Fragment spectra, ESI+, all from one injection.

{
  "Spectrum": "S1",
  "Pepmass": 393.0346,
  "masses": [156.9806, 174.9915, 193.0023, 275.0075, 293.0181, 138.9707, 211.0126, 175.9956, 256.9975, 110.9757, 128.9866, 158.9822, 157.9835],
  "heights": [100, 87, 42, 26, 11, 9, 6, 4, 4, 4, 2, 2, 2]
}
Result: Formula candidates: C11H13N4O10S+, score 0.48. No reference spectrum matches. Retention time: 29 s.

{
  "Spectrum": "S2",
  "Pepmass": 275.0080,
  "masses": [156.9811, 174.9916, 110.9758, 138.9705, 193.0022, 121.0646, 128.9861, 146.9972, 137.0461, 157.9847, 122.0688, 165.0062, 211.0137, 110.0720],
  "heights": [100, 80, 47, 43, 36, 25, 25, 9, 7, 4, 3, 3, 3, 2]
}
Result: Reads as metal adduct ion. Retention time: 27 s.

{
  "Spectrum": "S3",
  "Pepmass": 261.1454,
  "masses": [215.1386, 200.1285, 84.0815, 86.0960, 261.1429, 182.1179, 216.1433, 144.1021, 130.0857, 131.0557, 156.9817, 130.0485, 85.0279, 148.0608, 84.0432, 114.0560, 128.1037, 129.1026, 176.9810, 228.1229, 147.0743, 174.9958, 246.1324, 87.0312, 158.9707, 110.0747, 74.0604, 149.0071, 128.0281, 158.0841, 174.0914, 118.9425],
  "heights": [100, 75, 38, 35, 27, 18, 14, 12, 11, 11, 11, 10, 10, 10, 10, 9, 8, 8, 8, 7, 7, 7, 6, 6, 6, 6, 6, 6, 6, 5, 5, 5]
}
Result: C11H21N2O5+; most likely C11H20N2O5 as [M+H]+. No structure assigned. Class: Carboxylic acids and derivatives. This scan alone may not settle the call. Retention time: 40 s.
Peak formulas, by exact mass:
- m/z 261.1429 C11H21N2O5+ (precursor)
- m/z 215.1386 C10H19N2O3+ (loss of CH2O2)
- m/z 200.1285 C10H18NO3+ (loss of CH3NO2)
- m/z 182.1179 C10H16NO2+ (loss of CH5NO3)
- m/z 148.0608 C5H10NO4+
- m/z 144.1021 C7H14NO2+
- m/z 130.0857 C6H12NO2+
- m/z 129.1026 C6H13N2O+
- m/z 114.0560 C5H8NO2+
- m/z 86.0960 C5H12N+
- m/z 85.0279 C4H5O2+
- m/z 84.0815 C5H10N+
- m/z 74.0604 C3H8NO+

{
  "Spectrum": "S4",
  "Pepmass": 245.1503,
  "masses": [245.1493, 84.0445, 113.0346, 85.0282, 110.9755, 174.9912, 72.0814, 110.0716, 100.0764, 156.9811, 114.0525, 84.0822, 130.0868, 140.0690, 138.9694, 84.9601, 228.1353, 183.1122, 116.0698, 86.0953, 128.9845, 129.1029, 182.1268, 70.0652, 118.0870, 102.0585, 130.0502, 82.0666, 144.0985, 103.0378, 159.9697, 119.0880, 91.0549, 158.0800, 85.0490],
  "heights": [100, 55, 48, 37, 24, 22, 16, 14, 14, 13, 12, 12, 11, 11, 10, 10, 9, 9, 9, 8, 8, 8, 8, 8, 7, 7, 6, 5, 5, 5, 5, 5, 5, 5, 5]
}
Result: Composition C11H21N2O4+; not identified further. This scan alone may not settle the call. Retention time: 34 s.
Peak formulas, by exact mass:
- m/z 245.1493 C11H21N2O4+ (precursor)
- m/z 183.1122 C9H15N2O2+ (loss of C2H6O2)
- m/z 130.0868 C6H12NO2+
- m/z 130.0502 C5H8NO3+
- m/z 129.1029 C6H13N2O+
- m/z 118.0870 C5H12NO2+
- m/z 113.0346 C4H5N2O2+
- m/z 100.0764 C5H10NO+
- m/z 91.0549 C7H7+
- m/z 85.0282 C4H5O2+
- m/z 84.0445 C4H6NO+
- m/z 72.0814 C4H10N+
- m/z 70.0652 C4H8N+

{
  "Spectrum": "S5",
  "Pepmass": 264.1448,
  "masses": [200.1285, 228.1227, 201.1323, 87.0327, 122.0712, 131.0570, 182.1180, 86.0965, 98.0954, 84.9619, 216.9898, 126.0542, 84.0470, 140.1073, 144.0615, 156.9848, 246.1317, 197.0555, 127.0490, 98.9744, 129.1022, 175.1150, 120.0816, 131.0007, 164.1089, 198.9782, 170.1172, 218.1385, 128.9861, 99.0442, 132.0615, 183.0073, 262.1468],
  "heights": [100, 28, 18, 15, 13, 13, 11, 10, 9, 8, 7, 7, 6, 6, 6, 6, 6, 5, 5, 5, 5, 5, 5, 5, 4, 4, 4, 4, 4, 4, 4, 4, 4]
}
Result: C11H22NO6+; most likely C11H21NO6 as [M+H]+. No structure assigned. This scan alone may not settle the call. Retention time: 43 s.
Peak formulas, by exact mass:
- m/z 228.1227 C11H18NO4+ (loss of 2 H2O)
- m/z 218.1385 C10H20NO4+ (loss of CH2O2)
- m/z 200.1285 C10H18NO3+ (loss of CH2O2 + H2O)
- m/z 182.1180 C10H16NO2+ (loss of CH6O4)
- m/z 170.1172 C9H16NO2+ (loss of C2H6O4)
- m/z 140.1073 C8H14NO+
- m/z 120.0816 C8H10N+
- m/z 99.0442 C5H7O2+
- m/z 86.0965 C5H12N+
Structure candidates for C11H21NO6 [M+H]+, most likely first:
- 0.18 CC(C)CC(NCC(=O)C(O)C(O)CO)C(=O)O
- 0.06 CC(C)CC(NCC1(O)OCC(O)C1O)C(=O)O (in silico)
- 0.76 something else

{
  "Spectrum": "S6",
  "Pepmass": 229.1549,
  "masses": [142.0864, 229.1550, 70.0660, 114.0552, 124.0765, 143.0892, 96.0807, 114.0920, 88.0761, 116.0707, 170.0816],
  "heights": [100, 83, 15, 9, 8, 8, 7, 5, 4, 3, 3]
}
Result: [M]+ of C11H21N2O3; best candidate, uncertain: Tmap, CC(C(=O)N1CCCC1C(=O)[O-])[N+](C)(C)C. Retention time: 26 s.
Peak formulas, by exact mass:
- m/z 229.1550 C11H21N2O3+ (precursor)
- m/z 142.0864 C7H12NO2+ (loss of C4H9NO)
- m/z 124.0765 C7H10NO+
- m/z 114.0920 C6H12NO+
- m/z 114.0552 C5H8NO2+
- m/z 96.0807 C6H10N+
- m/z 70.0660 C4H8N+
Structure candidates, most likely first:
- 0.68 Tmap, CC(C(=O)N1CCCC1C(=O)[O-])[N+](C)(C)C as [M]+
- 0.03 C[N+](C)(C)CCC(=O)N1CCCC1C(=O)O as [M]+ (in silico)
- 0.29 something else

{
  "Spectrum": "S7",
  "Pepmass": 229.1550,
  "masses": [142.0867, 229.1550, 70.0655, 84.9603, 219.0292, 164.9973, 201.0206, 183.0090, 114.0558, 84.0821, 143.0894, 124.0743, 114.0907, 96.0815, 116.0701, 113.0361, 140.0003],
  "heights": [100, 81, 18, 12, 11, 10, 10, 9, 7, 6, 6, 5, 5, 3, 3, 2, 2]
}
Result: Composition C11H21N2O3+; not identified further. This scan alone may not settle the call. Retention time: 41 s.
Peak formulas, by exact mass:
- m/z 229.1550 C11H21N2O3+ (precursor)
- m/z 142.0867 C7H12NO2+ (loss of C4H9NO)
- m/z 114.0907 C6H12NO+
- m/z 114.0558 C5H8NO2+
- m/z 70.0655 C4H8N+
Structure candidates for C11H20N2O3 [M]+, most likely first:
- 0.25 Tmap, CC(C(=O)N1CCCC1C(=O)[O-])[N+](C)(C)C
- 0.75 something else

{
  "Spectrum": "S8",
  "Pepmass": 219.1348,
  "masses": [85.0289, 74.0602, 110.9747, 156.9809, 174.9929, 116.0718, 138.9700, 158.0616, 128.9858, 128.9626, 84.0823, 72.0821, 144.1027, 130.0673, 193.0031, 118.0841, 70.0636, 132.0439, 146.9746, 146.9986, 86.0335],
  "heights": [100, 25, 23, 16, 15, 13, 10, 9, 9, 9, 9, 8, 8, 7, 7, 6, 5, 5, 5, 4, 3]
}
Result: [M+H]+ of C9H18N2O4; a weak lead is Serylleucine, CC(C)CC(NC(=O)C(N)CO)C(=O)O or something close to it. Class: Carboxylic acids and derivatives. This scan alone may not settle the call. Retention time: 32 s.
Peak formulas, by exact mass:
- m/z 144.1027 C7H14NO2+ (loss of C2H5NO2)
- m/z 116.0718 C5H10NO2+
- m/z 85.0289 C4H5O2+
- m/z 74.0602 C3H8NO+
Structure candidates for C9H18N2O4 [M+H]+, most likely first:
- 0.15 Serylleucine, CC(C)CC(NC(=O)C(N)CO)C(=O)O
- 0.03 Ser-Ile, CCC(C)C(NC(=O)C(N)CO)C(=O)O
- 0.82 something else

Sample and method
Sample origin: Acinonyx jubatus
Mass spectrometer: maXis
Treatment: original diet (Special Beef)
Health: unhealthy
Material: feces
Method: C18 positive ESI maXis
Dataset: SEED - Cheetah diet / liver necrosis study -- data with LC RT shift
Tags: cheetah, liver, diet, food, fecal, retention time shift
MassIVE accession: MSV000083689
